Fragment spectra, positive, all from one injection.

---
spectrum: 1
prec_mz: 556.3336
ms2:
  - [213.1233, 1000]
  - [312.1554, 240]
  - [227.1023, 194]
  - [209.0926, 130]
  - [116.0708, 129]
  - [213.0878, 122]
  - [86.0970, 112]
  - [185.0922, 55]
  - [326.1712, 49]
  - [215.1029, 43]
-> Ion C26H46N5O8+, likely [M+H]+ of C26H45N5O8; structure open. A better scan would help confirm this. tR 584 s.
Annotated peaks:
- 86.0970 = C5H12N+
- 116.0708 = C5H10NO2+
- 185.0922 = C8H13N2O3+
- 209.0926 = C10H13N2O3+
- 213.0878 = C9H13N2O4+
- 215.1029 = C9H15N2O4+
- 227.1023 = C8H13N5O3+•
- 312.1554 = C14H22N3O5+
- 326.1712 = C15H24N3O5+

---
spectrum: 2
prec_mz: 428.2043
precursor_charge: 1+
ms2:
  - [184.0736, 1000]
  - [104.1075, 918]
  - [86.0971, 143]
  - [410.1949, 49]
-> A weak lead: LPC 9:1;O2, C17H34NO9P, [M+H]+. tR 583 s.
Annotated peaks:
- 86.0971 = C5H12N+
- 104.1075 = C5H14NO+
- 184.0736 = C5H15NO4P+
- 410.1949 = C17H33NO8P+ (H2O lost)

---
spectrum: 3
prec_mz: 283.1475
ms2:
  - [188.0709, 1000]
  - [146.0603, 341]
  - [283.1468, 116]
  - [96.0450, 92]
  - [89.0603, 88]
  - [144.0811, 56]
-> By mass alone: 96.0450 C5H6NO+, 89.0603 C4H9O2+. Tentative formulas, best first: C14H23N2O2S+, score 0.28. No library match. tR 579 s.

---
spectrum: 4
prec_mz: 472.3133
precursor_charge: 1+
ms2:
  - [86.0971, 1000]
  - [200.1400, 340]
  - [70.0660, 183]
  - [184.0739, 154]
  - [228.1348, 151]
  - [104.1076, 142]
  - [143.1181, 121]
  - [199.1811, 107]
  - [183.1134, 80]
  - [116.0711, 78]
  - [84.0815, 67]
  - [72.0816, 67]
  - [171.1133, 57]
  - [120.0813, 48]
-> Ion C22H42N5O6+, likely [M+H]+ of C22H41N5O6; structure open. tR 577 s.
Annotated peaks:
- 70.0660 = C4H8N+
- 72.0816 = C4H10N+
- 84.0815 = C5H10N+
- 86.0971 = C5H12N+
- 104.1076 = C5H14NO+
- 116.0711 = C5H10NO2+
- 120.0813 = C8H10N+
- 143.1181 = C7H15N2O+
- 171.1133 = C8H15N2O2+
- 183.1134 = C9H15N2O2+
- 184.0739 = C9H12O4+•
- 199.1811 = C11H23N2O+
- 200.1400 = C9H18N3O2+
- 228.1348 = C10H18N3O3+

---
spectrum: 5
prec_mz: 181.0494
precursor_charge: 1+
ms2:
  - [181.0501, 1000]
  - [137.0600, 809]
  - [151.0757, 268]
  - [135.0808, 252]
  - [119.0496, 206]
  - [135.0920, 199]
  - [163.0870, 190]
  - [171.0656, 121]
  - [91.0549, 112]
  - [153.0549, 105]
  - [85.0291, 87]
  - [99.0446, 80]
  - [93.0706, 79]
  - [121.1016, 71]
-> [M+H-H2O]+ of C9H10O5; a weak lead is Syringic acid, COc1cc(C(=O)O)cc(OC)c1O or something close to it. tR 586 s.
Annotated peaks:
- 85.0291 = C4H5O2+ (C5H4O2 lost)
- 91.0549 = C7H7+ (C2H2O4 lost)
- 93.0706 = C7H9+ (C2O4 lost)
- 99.0446 = C5H7O2+ (C4H2O2 lost)
- 119.0496 = C8H7O+ (CH2O3 lost)
- 137.0600 = C8H9O2+ (CO2 lost)
- 153.0549 = C8H9O3+ (CO lost)
- 181.0501 = precursor
Ranked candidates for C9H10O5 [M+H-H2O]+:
- Syringic acid, COc1cc(C(=O)O)cc(OC)c1O, p=23%
- 3-Hydroxy-4,5-dimethoxybenzoic acid, COc1cc(C(=O)O)cc(O)c1OC, p=4%
- other, p=73%

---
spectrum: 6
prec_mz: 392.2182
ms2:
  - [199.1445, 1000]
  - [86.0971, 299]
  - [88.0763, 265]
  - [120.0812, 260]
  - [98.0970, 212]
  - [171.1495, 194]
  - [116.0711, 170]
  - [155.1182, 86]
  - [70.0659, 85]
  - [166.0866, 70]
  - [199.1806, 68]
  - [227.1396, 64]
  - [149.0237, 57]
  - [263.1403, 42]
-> Best ion formula, uncertain: C20H30N3O5+. tR 578 s.
Annotated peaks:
- 70.0659 = C4H8N+
- 86.0971 = C5H12N+
- 88.0763 = C4H10NO+
- 98.0970 = C6H12N+
- 116.0711 = C5H10NO2+
- 120.0812 = C8H10N+
- 149.0237 = C8H5O3+
- 155.1182 = C8H15N2O+
- 166.0866 = C9H12NO2+
- 171.1495 = C9H19N2O+
- 199.1445 = C10H19N2O2+
- 199.1806 = C11H23N2O+
- 227.1396 = C11H19N2O3+
- 263.1403 = C14H19N2O3+

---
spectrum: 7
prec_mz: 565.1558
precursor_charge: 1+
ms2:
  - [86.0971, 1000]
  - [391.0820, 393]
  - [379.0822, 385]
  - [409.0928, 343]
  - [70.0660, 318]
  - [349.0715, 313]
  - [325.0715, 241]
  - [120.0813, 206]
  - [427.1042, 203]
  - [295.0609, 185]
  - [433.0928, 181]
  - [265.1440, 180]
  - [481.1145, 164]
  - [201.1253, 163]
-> By mass alone: 120.0813 C8H10N+, 86.0971 C5H12N+, 70.0660 C4H8N+. Possible markers: 120.0813 (phenylalanine immonium), 86.0971 (leucine or isoleucine immonium), 70.0660 (proline immonium). Formula: undetermined. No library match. tR 581 s.

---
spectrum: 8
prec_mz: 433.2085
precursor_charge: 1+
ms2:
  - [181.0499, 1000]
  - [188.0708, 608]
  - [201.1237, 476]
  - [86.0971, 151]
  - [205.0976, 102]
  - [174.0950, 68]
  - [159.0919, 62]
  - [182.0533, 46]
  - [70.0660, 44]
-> Ion C21H29N4O6+, likely [M+H]+ of C21H28N4O6; structure open. Likely class: Polypeptides. tR 586 s.
Annotated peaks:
- 70.0660 = C4H8N+
- 86.0971 = C5H12N+
- 159.0919 = C10H11N2+
- 181.0499 = C9H9O4+
- 188.0708 = C11H10NO2+
- 201.1237 = C9H17N2O3+
- 205.0976 = C11H13N2O2+
Ranked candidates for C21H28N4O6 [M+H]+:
- CCC(C)C(NC(=O)C(N)CC(=O)O)C(=O)NC(Cc1c[nH]c2ccccc12)C(=O)O, p=19%
- CC(C)CC(NC(=O)C(N)CC(=O)O)C(=O)NC(Cc1c[nH]c2ccccc12)C(=O)O, p=5%
- other, p=76%

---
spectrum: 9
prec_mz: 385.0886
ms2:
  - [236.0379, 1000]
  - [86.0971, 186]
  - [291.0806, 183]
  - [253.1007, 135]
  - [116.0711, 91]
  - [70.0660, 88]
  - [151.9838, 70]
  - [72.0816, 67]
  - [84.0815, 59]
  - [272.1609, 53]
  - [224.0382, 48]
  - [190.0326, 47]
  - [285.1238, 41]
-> By mass alone: 116.0711 C5H10NO2+, 86.0971 C5H12N+, 84.0815 C5H10N+, 72.0816 C4H10N+, 70.0660 C4H8N+. Possible markers: 86.0971 (leucine or isoleucine immonium). Tentative formulas, best first: C16H21N2O5S2+, score 0.28. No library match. tR 587 s.

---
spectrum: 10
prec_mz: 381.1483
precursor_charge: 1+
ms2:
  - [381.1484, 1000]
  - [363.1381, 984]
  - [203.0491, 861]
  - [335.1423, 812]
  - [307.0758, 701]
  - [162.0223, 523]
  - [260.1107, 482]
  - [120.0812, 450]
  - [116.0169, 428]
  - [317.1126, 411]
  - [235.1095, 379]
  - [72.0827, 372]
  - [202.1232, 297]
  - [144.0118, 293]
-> Ion C18H25N2O5S+, likely [M+H]+ of C18H24N2O5S; structure open. tR 581 s.
Annotated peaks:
- 116.0169 = C4H6NOS+
- 120.0812 = C8H10N+
- 144.0118 = C5H6NO2S+
- 162.0223 = C5H8NO3S+
- 202.1232 = C13H16NO+
- 235.1095 = C12H15N2O3+
- 260.1107 = C15H18NOS+
- 307.0758 = C14H15N2O4S+ (C4H10O lost)
- 335.1423 = C17H23N2O3S+ (CH2O2 lost)
- 363.1381 = C18H23N2O4S+ (H2O lost)
- 381.1484 = precursor

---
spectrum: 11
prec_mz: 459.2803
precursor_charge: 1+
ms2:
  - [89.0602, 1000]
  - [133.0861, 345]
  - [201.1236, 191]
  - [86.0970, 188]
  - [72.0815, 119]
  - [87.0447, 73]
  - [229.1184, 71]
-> By mass alone: 89.0602 C4H9O2+, 87.0447 C4H7O2+, 86.0970 C5H12N+, 72.0815 C4H10N+. Possible markers: 89.0602 (polyethylene glycol unit), 86.0970 (leucine or isoleucine immonium). Formula: undetermined. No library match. tR 583 s.

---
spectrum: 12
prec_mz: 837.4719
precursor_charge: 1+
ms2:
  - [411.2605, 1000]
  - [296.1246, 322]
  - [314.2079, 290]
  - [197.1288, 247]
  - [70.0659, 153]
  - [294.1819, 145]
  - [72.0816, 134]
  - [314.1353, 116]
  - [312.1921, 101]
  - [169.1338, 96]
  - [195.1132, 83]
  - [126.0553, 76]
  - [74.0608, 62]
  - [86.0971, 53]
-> Best ion formula, uncertain: C39H65N8O12+. tR 584 s.
Annotated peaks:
- 70.0659 = C4H8N+
- 72.0816 = C4H10N+
- 74.0608 = C3H8NO+
- 86.0971 = C5H12N+
- 126.0553 = C6H8NO2+
- 169.1338 = C9H17N2O+
- 195.1132 = C10H15N2O2+
- 197.1288 = C10H17N2O2+
- 294.1819 = C15H24N3O3+
- 296.1246 = C13H18N3O5+
- 312.1921 = C15H26N3O4+
- 314.1353 = C13H20N3O6+
- 314.2079 = C15H28N3O4+

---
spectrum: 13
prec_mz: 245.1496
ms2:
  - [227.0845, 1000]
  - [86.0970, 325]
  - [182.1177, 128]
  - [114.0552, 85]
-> Best ion formula, uncertain: C11H21N2O4+. A better scan would help confirm this. Much of the strong signal is not assigned to this ion. tR 585 s.

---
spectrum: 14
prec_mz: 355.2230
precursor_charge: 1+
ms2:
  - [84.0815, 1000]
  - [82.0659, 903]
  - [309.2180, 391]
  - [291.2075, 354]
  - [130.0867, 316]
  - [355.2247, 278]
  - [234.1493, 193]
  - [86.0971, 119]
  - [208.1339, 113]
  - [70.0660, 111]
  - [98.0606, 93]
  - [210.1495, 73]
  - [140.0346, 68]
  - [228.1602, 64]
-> Composition C18H31N2O5+; not identified further. A better scan would help confirm this. tR 578 s.
Annotated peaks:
- 70.0660 = C4H8N+
- 82.0659 = C5H8N+
- 84.0815 = C5H10N+
- 86.0971 = C5H12N+
- 98.0606 = C5H8NO+
- 130.0867 = C6H12NO2+
- 140.0346 = C6H6NO3+
- 208.1339 = C12H18NO2+
- 210.1495 = C12H20NO2+
- 228.1602 = C12H22NO3+
- 234.1493 = C14H20NO2+
- 291.2075 = C17H27N2O2+ (CH2O2 + H2O lost)
- 309.2180 = C17H29N2O3+ (CH2O2 lost)
- 355.2247 = precursor

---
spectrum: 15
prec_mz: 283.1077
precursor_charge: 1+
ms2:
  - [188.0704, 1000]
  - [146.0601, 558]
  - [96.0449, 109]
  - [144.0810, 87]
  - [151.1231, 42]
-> Composition C16H15N2O3+; not identified further. tR 577 s.

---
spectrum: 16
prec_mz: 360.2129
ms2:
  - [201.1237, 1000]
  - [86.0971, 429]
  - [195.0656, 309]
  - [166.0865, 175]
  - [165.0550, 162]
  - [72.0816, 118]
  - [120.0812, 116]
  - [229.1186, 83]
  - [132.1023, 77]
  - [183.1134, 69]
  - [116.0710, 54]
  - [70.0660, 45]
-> [M+H]+ of C16H29N3O6; a weak lead is Asp-Leu-Ile, CCC(C)C(NC(=O)C(CC(C)C)NC(=O)C(N)CC(=O)O)C(=O)O or something close to it. tR 577 s.
Annotated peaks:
- 70.0660 = C4H8N+
- 72.0816 = C4H10N+
- 86.0971 = C5H12N+
- 116.0710 = C5H10NO2+
- 120.0812 = C8H10N+
- 132.1023 = C6H14NO2+
- 165.0550 = C9H9O3+
- 166.0865 = C9H12NO2+
- 183.1134 = C9H15N2O2+
- 195.0656 = C10H11O4+
- 201.1237 = C9H17N2O3+
- 229.1186 = C10H17N2O4+
Ranked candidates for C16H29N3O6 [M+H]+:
- Asp-Ile-Ile, CCC(C)C(NC(=O)C(NC(=O)C(N)CC(=O)O)C(C)CC)C(=O)O, p=11%
- Asp-Leu-Ile, CCC(C)C(NC(=O)C(CC(C)C)NC(=O)C(N)CC(=O)O)C(=O)O, p=8%
- Asp-Leu-Leu, CC(C)CC(NC(=O)C(CC(C)C)NC(=O)C(N)CC(=O)O)C(=O)O, p=7%
- Asp-Ile-Leu, CCC(C)C(NC(=O)C(N)CC(=O)O)C(=O)NC(CC(C)C)C(=O)O, p=7%
- other, p=67%

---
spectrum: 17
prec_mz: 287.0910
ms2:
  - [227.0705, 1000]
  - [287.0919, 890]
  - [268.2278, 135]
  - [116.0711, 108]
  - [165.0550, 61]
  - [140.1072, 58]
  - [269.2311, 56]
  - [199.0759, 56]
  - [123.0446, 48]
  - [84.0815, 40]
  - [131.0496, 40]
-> Best ion formula, uncertain: C16H15O5+. A better scan would help confirm this. tR 584 s.
Annotated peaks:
- 123.0446 = C7H7O2+
- 131.0496 = C9H7O+
- 165.0550 = C9H9O3+
- 199.0759 = C13H11O2+ (C3H4O3 lost)
- 227.0705 = C14H11O3+ (C2H4O2 lost)
- 287.0919 = precursor

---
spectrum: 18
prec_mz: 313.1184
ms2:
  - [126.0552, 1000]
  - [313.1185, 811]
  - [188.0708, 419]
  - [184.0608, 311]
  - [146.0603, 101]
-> [M+H]+ of C17H16N2O4; a weak lead is Calipyridone C, Cc1cc(O)cc(=O)n1C(Cc1c[nH]c2ccccc12)C(=O)O or something close to it. tR 580 s.
Annotated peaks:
- 126.0552 = C6H8NO2+
- 146.0603 = C9H8NO+
- 184.0608 = C8H10NO4+
- 188.0708 = C11H10NO2+
- 313.1185 = precursor
Ranked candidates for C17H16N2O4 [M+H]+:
- Calipyridone C, Cc1cc(O)cc(=O)n1C(Cc1c[nH]c2ccccc12)C(=O)O, p=50%
- 2-(2,6-dihydroxyanilino)-3-(1H-indol-3-yl)propanoic acid, O=C(O)C(Cc1c[nH]c2ccccc12)Nc1c(O)cccc1O, p=3%
- other, p=47%

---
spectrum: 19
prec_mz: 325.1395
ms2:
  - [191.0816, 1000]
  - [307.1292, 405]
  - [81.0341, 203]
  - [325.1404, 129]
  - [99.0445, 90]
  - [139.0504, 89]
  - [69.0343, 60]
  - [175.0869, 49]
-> [M+H]+ of C15H20N2O6, probably Quinoxalinedione + 2Methyl +, Cc1cc2[nH]c(=O)c(=O)n(CC(O)C(O)C(O)CO)c2cc1C. tR 577 s.
Annotated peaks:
- 69.0343 = C4H5O+
- 81.0341 = C5H5O+
- 99.0445 = C5H7O2+
- 139.0504 = C6H7N2O2+
- 175.0869 = C10H11N2O+
- 191.0816 = C10H11N2O2+ from *n1c(=O)c(=O)[nH]c2cc(C)c(C)cc21
- 307.1292 = C15H19N2O5+ (H2O lost)
- 325.1404 = precursor
Ranked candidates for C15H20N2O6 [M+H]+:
- Quinoxalinedione + 2Methyl +, Cc1cc2[nH]c(=O)c(=O)n(CC(O)C(O)C(O)CO)c2cc1C, p=84%
- other, p=16%

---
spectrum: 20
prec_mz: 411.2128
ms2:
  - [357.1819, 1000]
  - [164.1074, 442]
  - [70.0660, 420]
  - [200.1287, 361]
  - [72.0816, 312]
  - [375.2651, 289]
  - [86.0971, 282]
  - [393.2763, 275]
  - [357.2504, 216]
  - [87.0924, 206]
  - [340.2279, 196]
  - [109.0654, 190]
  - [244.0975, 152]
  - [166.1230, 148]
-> Ion C20H31N2O7+, likely [M+H]+ of C20H30N2O7; structure open. A better scan would help confirm this. tR 582 s.
Annotated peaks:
- 70.0660 = C4H8N+
- 72.0816 = C4H10N+
- 86.0971 = C5H12N+
- 87.0924 = C4H11N2+
- 109.0654 = C7H9O+
- 164.1074 = C10H14NO+
- 166.1230 = C10H16NO+
- 200.1287 = C10H18NO3+
- 357.1819 = C20H25N2O4+ (3 H2O lost)

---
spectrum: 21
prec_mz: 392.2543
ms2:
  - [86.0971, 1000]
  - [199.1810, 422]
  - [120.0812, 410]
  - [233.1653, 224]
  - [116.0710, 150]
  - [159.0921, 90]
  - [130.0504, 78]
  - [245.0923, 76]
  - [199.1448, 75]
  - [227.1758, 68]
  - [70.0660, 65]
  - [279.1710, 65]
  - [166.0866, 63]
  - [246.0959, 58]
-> [M+H]+ of C21H33N3O4; a weak lead is Leu-Phe-Ile, CCC(C)C(NC(=O)C(Cc1ccccc1)NC(=O)C(N)CC(C)C)C(=O)O or something close to it. tR 584 s.
Annotated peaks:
- 70.0660 = C4H8N+
- 86.0971 = C5H12N+
- 116.0710 = C5H10NO2+
- 120.0812 = C8H10N+
- 130.0504 = C5H8NO3+
- 159.0921 = C10H11N2+
- 166.0866 = C9H12NO2+
- 199.1448 = C10H19N2O2+
- 199.1810 = C11H23N2O+
- 227.1758 = C12H23N2O2+
- 233.1653 = C14H21N2O+
- 279.1710 = C15H23N2O3+
Ranked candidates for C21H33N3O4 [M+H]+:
- Ile-Phe-Ile, CCC(C)C(N)C(=O)NC(Cc1ccccc1)C(=O)NC(C(=O)O)C(C)CC, p=9%
- Leu-Phe-Ile, CCC(C)C(NC(=O)C(Cc1ccccc1)NC(=O)C(N)CC(C)C)C(=O)O, p=7%
- Leu-Phe-Leu, CC(C)CC(N)C(=O)NC(Cc1ccccc1)C(=O)NC(CC(C)C)C(=O)O, p=5%
- Ile-Phe-Leu, CCC(C)C(N)C(=O)NC(Cc1ccccc1)C(=O)NC(CC(C)C)C(=O)O, p=3%
- other, p=76%

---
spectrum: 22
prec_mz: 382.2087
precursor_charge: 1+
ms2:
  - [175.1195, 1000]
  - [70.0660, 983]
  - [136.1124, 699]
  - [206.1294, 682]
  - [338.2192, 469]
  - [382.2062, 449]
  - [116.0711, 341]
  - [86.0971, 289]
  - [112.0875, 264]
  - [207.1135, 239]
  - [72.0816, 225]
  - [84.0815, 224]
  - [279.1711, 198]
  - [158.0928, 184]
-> Mass differences fit CO2 to 338.2192. By mass alone: 158.0928 C6H12N3O2+, 136.1124 C9H14N+, 116.0711 C5H10NO2+, 112.0875 C5H10N3+, 86.0971 C5H12N+, 84.0815 C5H10N+, 72.0816 C4H10N+, 70.0660 C4H8N+. Possible markers: 84.0815 (lysine or pipecolate immonium), 70.0660 (proline immonium). Tentative formulas, best first: C17H28N5O5+, score 0.17. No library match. tR 585 s.

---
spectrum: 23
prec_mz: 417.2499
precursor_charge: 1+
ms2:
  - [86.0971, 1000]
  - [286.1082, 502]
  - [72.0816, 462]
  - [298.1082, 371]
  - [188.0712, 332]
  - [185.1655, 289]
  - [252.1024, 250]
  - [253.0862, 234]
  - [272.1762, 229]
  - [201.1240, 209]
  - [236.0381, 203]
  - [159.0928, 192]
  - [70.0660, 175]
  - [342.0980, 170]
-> Best ion formula, uncertain: C22H33N4O4+. tR 581 s.
Annotated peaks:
- 70.0660 = C4H8N+
- 72.0816 = C4H10N+
- 86.0971 = C5H12N+
- 159.0928 = C10H11N2+
- 185.1655 = C10H21N2O+
- 188.0712 = C11H10NO2+
- 201.1240 = C9H17N2O3+
- 272.1762 = C16H22N3O+
- 286.1082 = C16H16NO4+
Ranked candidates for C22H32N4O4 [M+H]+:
- CC(C)CC(N)C(=O)NC(C(=O)NC(Cc1c[nH]c2ccccc12)C(=O)O)C(C)C, p=19%
- CCC(C)C(N)C(=O)NC(C(=O)NC(Cc1c[nH]c2ccccc12)C(=O)O)C(C)C, p=9%
- CCC(C)C(NC(=O)C(N)C(C)C)C(=O)NC(Cc1c[nH]c2ccccc12)C(=O)O, p=6%
- other, p=66%

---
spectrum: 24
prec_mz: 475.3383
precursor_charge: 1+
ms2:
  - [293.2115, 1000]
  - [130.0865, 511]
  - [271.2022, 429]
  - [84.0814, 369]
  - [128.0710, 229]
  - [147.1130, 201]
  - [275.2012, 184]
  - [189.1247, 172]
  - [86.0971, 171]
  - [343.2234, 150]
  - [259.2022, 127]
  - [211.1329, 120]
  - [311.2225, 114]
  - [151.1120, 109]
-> Best ion formula, uncertain: C24H47N2O7+. tR 578 s.
Annotated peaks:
- 84.0814 = C5H10N+
- 86.0971 = C5H12N+
- 128.0710 = C6H10NO2+
- 130.0865 = C6H12NO2+
- 147.1130 = C6H15N2O2+
- 151.1120 = C10H15O+
- 189.1247 = C8H17N2O3+
- 211.1329 = C12H19O3+
- 259.2022 = C13H27N2O3+
- 271.2022 = C14H27N2O3+
- 311.2225 = C18H31O4+
- 343.2234 = C17H31N2O5+

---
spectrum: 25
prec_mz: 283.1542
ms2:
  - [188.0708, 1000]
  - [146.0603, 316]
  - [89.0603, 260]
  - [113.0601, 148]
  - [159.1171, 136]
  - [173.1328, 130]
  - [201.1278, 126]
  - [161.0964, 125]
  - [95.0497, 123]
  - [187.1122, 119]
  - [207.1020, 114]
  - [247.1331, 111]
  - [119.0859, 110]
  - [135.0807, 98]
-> Ion C15H23O5+, likely [M+H]+ of C15H22O5; structure open. tR 581 s.
Annotated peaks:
- 89.0603 = C4H9O2+
- 95.0497 = C6H7O+
- 113.0601 = C6H9O2+
- 119.0859 = C9H11+
- 135.0807 = C9H11O+
- 159.1171 = C12H15+
- 161.0964 = C11H13O+
- 173.1328 = C13H17+
- 187.1122 = C13H15O+ (C2H8O4 lost)
- 201.1278 = C14H17O+ (CH6O4 lost)
- 207.1020 = C12H15O3+ (C3H8O2 lost)
- 247.1331 = C15H19O3+ (2 H2O lost)
Ranked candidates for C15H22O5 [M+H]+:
- artemisinin, CC1CCC2C(C)C(=O)OC3OC4(C)CCC1C32OO4, p=16%
- CC(C=CC1(O)C2(C)COC1(C)CC(O)C2)=CC(=O)O, p=8%
- other, p=76%

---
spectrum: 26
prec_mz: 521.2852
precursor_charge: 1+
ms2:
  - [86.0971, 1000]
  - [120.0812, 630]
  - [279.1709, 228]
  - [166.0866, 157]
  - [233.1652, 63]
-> By mass alone: 120.0812 C8H10N+, 86.0971 C5H12N+. Possible markers: 120.0812 (phenylalanine immonium), 86.0971 (leucine or isoleucine immonium). Tentative formulas, best first: C27H41N2O8+, score 0.18. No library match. tR 587 s.

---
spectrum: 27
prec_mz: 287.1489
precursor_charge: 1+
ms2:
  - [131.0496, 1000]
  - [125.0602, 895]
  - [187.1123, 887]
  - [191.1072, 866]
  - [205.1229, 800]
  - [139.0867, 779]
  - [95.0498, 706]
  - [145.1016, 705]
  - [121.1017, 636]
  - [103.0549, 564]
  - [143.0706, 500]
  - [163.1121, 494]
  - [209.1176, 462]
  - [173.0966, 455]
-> By mass alone: 121.1017 C9H13+, 103.0549 C8H7+, 95.0498 C6H7O+. Formula: undetermined. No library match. tR 576 s.

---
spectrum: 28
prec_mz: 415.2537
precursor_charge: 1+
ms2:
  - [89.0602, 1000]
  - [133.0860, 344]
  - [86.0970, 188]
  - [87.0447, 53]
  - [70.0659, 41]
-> By mass alone: 89.0602 C4H9O2+, 87.0447 C4H7O2+, 86.0970 C5H12N+. Possible markers: 89.0602 (polyethylene glycol unit), 86.0970 (leucine or isoleucine immonium). Formula: undetermined. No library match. tR 576 s.

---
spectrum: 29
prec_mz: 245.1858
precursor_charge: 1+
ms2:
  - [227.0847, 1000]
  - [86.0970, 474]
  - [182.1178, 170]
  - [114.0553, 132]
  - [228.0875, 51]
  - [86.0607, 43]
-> Best ion formula, uncertain: C12H25N2O3+. Much of the strong signal is not assigned to this ion. tR 584 s.

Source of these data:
Sample origin: Mus musculus
Acquired on: Q-Exactive
Study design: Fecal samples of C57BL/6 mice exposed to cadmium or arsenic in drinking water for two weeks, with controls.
Sample: method: nanoLC Q-Exactive positive DDA; medium: drinking water; time: 2 weeks exposure; material: feces; strain: C57BL/6
Study: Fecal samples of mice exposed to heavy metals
